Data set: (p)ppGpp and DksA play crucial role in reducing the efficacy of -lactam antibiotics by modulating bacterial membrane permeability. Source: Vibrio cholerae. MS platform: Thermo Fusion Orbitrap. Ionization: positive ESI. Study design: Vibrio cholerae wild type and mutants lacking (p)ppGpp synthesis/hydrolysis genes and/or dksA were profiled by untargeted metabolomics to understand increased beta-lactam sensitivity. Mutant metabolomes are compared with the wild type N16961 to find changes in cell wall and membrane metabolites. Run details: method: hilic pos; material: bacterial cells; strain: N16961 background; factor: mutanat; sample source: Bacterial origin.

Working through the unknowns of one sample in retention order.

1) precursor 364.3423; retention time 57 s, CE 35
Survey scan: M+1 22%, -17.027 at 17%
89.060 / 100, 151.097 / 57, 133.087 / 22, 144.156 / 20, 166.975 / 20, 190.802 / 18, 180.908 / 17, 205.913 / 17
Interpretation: Ion C20H46NO4+, likely [M+NH4]+ of C20H42O4; structure open.
Fragment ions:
  m/z 151.097 C6H15O4+
Candidates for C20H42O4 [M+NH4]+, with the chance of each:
  2-[2-(2-tetradecoxyethoxy)ethoxy]ethanol, CCCCCCCCCCCCCCOCCOCCOCCO (0.51)
  2-[2-(2-tetradecan-2-yloxyethoxy)ethoxy]ethanol, CCCCCCCCCCCCC(C)OCCOCCOCCO (0.05)
  none of these (0.44)

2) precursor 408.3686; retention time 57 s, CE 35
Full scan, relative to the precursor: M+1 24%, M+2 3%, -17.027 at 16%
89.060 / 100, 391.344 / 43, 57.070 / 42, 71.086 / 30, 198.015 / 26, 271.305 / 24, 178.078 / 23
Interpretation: Ion C22H50NO5+, likely [M+NH4]+ of C22H46O5; structure open.
Fragment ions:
  m/z 57.070 C4H9+
  m/z 71.086 C5H11+
  m/z 391.344 C22H47O5+
Candidates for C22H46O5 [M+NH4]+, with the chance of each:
  2-[2-[2-(2-tetradecoxyethoxy)ethoxy]ethoxy]ethanol, CCCCCCCCCCCCCCOCCOCCOCCOCCO (0.42)
  1-[2-[2-[2-(2-butoxyethoxy)ethoxy]ethoxy]ethoxy]decane, CCCCCCCCCCOCCOCCOCCOCCOCCCC (0.03)
  none of these (0.55)

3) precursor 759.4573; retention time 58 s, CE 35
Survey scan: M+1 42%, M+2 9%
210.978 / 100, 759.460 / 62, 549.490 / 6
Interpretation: Best ion formula, uncertain: C38H73KO10P+.
Fragment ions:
  m/z 210.978 C3H9KO6P+
  m/z 549.490 C35H65O4+
  m/z 759.460 C38H73KO10P+ (precursor)

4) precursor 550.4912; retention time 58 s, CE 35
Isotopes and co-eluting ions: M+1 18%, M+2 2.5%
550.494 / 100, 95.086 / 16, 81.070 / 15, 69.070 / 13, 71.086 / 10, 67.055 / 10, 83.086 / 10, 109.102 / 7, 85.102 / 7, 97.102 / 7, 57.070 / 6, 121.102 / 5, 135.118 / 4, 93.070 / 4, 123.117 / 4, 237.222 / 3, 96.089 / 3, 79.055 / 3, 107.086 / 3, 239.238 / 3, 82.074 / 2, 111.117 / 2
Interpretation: Best ion formula, uncertain: C35H65O4+.

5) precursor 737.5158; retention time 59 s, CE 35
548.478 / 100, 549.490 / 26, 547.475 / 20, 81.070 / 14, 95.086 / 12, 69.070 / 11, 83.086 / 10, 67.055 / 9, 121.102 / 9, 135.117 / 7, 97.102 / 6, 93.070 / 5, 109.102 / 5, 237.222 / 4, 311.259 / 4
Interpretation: The ion is C38H75NO10P+. What was isolated is the M+1 isotope of that ion.

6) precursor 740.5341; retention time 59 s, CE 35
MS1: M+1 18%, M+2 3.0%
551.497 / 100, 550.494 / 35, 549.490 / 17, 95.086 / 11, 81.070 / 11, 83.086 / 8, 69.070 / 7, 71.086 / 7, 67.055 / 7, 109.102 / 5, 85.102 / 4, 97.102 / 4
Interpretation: Best ion formula, uncertain: C38H77NO10P+.

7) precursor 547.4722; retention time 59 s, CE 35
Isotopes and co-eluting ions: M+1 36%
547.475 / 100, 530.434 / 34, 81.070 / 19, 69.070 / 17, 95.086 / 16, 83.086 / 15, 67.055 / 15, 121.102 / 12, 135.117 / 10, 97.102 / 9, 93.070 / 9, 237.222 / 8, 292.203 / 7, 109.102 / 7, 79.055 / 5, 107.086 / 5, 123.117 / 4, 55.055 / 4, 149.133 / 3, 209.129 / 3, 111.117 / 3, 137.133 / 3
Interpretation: Best ion formula, uncertain: C35H63O4+.
Fragment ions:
  m/z 55.055 C4H7+
  m/z 67.055 C5H7+
  m/z 69.070 C5H9+
  m/z 79.055 C6H7+
  m/z 81.070 C6H9+
  m/z 83.086 C6H11+
  m/z 93.070 C7H9+
  m/z 95.086 C7H11+
  m/z 97.102 C7H13+
  m/z 107.086 C8H11+
  m/z 109.102 C8H13+
  m/z 111.117 C8H15+
  m/z 121.102 C9H13+
  m/z 123.117 C9H15+
  m/z 135.117 C10H15+
  m/z 137.133 C10H17+
  m/z 149.133 C11H17+
  m/z 237.222 C16H29O+
  m/z 547.475 C35H63O4+ (precursor)

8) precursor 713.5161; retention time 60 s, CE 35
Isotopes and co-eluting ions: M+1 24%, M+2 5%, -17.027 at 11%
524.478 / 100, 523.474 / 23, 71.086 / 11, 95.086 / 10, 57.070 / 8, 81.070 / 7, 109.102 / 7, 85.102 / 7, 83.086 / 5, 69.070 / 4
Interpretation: No annotation.

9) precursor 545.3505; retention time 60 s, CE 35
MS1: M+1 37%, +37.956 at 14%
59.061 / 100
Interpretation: Best ion formula, uncertain: C31H50N2O4P+. Another ion of the same compound would help confirm this.
Fragment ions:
  m/z 59.061 C2H7N2+

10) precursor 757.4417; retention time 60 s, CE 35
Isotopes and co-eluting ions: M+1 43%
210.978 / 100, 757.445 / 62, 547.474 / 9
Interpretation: Best ion formula, uncertain: C38H71KO10P+.
Fragment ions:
  m/z 210.978 C3H9KO6P+
  m/z 547.474 C35H63O4+
  m/z 757.445 C38H71KO10P+ (precursor)

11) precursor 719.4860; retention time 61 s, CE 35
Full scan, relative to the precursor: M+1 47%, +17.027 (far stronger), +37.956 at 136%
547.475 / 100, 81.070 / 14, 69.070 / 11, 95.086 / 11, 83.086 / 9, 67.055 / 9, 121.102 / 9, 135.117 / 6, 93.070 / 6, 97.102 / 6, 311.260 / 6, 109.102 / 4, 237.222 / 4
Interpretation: Best ion formula, uncertain: C38H72O10P+.
Fragment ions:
  m/z 67.055 C5H7+
  m/z 69.070 C5H9+
  m/z 81.070 C6H9+
  m/z 83.086 C6H11+
  m/z 93.070 C7H9+
  m/z 95.086 C7H11+
  m/z 97.102 C7H13+
  m/z 109.102 C8H13+
  m/z 121.102 C9H13+
  m/z 135.117 C10H15+
  m/z 237.222 C16H29O+
  m/z 311.260 C19H35O3+
  m/z 547.475 C35H63O4+

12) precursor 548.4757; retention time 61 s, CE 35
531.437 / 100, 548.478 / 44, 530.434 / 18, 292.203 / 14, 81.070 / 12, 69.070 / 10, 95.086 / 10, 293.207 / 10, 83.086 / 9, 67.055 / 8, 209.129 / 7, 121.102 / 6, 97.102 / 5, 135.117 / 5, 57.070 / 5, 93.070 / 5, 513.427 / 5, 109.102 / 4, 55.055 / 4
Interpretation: Best ion formula, uncertain: C35H63O4+. What was isolated is the M+1 isotope of that ion.

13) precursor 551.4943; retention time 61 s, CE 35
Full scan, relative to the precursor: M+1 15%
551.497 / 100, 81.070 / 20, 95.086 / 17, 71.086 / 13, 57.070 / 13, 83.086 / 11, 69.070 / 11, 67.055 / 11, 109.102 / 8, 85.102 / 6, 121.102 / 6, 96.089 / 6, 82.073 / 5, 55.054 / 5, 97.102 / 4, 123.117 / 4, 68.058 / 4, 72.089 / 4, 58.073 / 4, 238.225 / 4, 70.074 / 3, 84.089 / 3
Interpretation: Best ion formula, uncertain: C35H65O4+.

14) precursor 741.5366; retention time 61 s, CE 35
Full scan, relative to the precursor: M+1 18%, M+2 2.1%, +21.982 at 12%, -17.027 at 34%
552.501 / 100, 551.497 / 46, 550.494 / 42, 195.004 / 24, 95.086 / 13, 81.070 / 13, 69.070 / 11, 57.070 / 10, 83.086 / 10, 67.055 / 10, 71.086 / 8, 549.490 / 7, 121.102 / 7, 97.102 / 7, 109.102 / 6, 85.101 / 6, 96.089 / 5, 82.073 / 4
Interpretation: Unknown.

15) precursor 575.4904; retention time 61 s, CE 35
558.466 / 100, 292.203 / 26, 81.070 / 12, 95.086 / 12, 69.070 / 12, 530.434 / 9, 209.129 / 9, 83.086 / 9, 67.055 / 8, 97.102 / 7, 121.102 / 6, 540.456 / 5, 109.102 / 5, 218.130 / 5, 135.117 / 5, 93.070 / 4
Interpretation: Ion C34H63N4O3+, likely [M+NH4]+ of C34H59N3O3; structure open. The spectrum may be mixed.
Fragment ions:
  m/z 67.055 C5H7+
  m/z 69.070 C5H9+
  m/z 81.070 C6H9+
  m/z 83.086 C6H11+
  m/z 93.070 C7H9+
  m/z 95.086 C7H11+
  m/z 97.102 C7H13+
  m/z 109.102 C8H13+
  m/z 121.102 C9H13+
  m/z 135.117 C10H15+
  m/z 209.129 C11H17N2O2+
  m/z 218.130 C12H16N3O+
  m/z 292.203 C16H26N3O2+
  m/z 530.434 C32H56N3O3+
  m/z 540.456 C34H58N3O2+
  m/z 558.466 C34H60N3O3+
Candidates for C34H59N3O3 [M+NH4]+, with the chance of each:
  CCCCCCCCCCCCCCCCCC(=O)Nc1cc(NC(=O)C(C)(C)C)cc(NC(=O)C(C)(C)C)c1 (in silico) (0.10)
  none of these (0.90)

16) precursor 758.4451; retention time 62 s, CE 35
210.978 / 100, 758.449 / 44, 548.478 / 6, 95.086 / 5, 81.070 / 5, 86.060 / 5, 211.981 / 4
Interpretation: No annotation.

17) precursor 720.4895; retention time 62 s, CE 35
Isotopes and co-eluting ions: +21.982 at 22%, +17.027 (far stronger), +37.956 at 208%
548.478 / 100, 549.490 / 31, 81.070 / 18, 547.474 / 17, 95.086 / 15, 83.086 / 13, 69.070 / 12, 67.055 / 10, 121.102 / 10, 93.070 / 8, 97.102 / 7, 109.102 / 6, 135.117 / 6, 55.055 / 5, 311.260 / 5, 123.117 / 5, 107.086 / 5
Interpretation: The ion is C38H72O10P+. What was isolated is the M+1 isotope of that ion.

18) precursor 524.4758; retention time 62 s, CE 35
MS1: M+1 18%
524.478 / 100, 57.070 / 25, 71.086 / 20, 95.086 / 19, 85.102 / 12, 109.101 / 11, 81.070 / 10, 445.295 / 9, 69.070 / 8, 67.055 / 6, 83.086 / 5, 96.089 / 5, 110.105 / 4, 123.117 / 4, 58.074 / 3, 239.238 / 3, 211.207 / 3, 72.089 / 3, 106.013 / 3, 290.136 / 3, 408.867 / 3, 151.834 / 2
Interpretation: Best ion formula, uncertain: C33H63O4+.

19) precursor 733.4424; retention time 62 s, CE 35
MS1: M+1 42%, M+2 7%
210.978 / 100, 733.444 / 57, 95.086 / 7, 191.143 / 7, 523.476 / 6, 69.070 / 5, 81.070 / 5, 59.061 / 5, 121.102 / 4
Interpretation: No confident match or formula.

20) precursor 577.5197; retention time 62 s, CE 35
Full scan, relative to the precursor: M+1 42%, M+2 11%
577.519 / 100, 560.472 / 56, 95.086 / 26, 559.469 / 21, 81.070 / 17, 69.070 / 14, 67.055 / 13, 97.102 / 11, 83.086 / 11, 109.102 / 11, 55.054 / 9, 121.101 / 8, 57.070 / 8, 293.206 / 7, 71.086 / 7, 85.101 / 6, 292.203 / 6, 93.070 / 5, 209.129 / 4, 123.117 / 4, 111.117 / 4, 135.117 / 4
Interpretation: Best ion formula, uncertain: C37H69O4+. Likely class: Glycerolipids.
Fragment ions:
  m/z 55.054 C4H7+
  m/z 57.070 C4H9+
  m/z 67.055 C5H7+
  m/z 69.070 C5H9+
  m/z 71.086 C5H11+
  m/z 81.070 C6H9+
  m/z 83.086 C6H11+
  m/z 85.101 C6H13+
  m/z 93.070 C7H9+
  m/z 95.086 C7H11+
  m/z 97.102 C7H13+
  m/z 109.102 C8H13+
  m/z 111.117 C8H15+
  m/z 121.101 C9H13+
  m/z 123.117 C9H15+
  m/z 135.117 C10H15+
  m/z 292.203 C18H28O3+•
  m/z 577.519 C37H69O4+ (precursor)

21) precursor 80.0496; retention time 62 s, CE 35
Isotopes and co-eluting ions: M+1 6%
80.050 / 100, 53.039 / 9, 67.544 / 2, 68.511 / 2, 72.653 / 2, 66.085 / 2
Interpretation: The ion is C5H6N+. This scan alone may not settle the call.
Fragment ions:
  m/z 53.039 C4H5+
  m/z 80.050 C5H6N+ (precursor)

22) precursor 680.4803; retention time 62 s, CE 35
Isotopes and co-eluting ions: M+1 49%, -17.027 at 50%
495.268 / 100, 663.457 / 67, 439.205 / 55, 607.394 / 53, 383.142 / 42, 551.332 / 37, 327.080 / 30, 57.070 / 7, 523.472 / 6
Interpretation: [M+NH4]+ of C42H63O4P, probably Tris(2,4-di-tert-butylphenyl)phosphate, CC(C)(C)c1ccc(OP(=O)(Oc2ccc(C(C)(C)C)cc2C(C)(C)C)Oc2ccc(C(C)(C)C)cc2C(C)(C)C)c(C(C)(C)C)c1. Likely class: Organic phosphoric acids and derivatives.
Fragment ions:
  m/z 57.070 C4H9+ from *C(C)(C)C
  m/z 327.080 C18H16O4P+
  m/z 383.142 C22H24O4P+
  m/z 439.205 C26H32O4P+
  m/z 495.268 C30H40O4P+
  m/z 551.332 C34H48O4P+
  m/z 607.394 C38H56O4P+
  m/z 663.457 C42H64O4P+
Candidates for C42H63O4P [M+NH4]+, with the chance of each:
  Tris(2,4-di-tert-butylphenyl)phosphate, CC(C)(C)c1ccc(OP(=O)(Oc2ccc(C(C)(C)C)cc2C(C)(C)C)Oc2ccc(C(C)(C)C)cc2C(C)(C)C)c(C(C)(C)C)c1 (0.84)
  none of these (0.16)
